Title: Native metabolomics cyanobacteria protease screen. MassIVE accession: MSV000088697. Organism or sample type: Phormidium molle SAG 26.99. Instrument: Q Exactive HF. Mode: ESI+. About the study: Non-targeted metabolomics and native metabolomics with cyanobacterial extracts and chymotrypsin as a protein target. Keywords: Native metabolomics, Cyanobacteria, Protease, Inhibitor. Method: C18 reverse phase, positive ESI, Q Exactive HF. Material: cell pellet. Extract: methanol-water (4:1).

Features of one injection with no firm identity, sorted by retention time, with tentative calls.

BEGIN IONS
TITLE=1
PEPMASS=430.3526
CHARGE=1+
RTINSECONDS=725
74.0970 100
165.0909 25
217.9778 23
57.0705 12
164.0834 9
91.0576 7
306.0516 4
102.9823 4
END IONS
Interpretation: Best ion formula, uncertain: C24H48NO5+. Another ion of the same compound would help confirm this. Estimated probability 0.85.
Peaks:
165.0909: C10H13O2+
74.0970: C4H12N+
57.0705: C4H9+

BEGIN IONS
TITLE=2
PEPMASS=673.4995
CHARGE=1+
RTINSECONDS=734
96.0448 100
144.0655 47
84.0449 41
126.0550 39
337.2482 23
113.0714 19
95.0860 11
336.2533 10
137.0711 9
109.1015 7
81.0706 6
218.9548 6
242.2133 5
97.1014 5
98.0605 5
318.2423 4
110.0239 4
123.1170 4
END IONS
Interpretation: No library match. Formula: undetermined. Fragments with one fitting formula: 144.0655 C6H10NO3+, 137.0711 C7H9N2O+, 126.0550 C6H8NO2+, 113.0714 C5H9N2O+, 109.1015 C8H13+, 96.0448 C5H6NO+, 95.0860 C7H11+, 84.0449 C4H6NO+. Possible markers: 84.0449 (glutamate or glutamine fragment).

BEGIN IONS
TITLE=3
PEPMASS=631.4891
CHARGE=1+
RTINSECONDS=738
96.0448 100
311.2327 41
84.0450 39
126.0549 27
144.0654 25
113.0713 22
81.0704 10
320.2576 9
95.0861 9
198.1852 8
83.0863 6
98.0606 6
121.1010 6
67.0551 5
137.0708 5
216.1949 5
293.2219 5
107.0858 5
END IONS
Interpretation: Best ion formula, uncertain: C34H67N2O8+. Estimated probability 0.56.
Peaks:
198.1852: C12H24NO+
144.0654: C6H10NO3+
137.0708: C7H9N2O+
126.0549: C6H8NO2+
121.1010: C9H13+
113.0713: C5H9N2O+
107.0858: C8H11+
98.0606: C5H8NO+
96.0448: C5H6NO+
95.0861: C7H11+
84.0450: C4H6NO+
83.0863: C6H11+
81.0704: C6H9+
67.0551: C5H7+
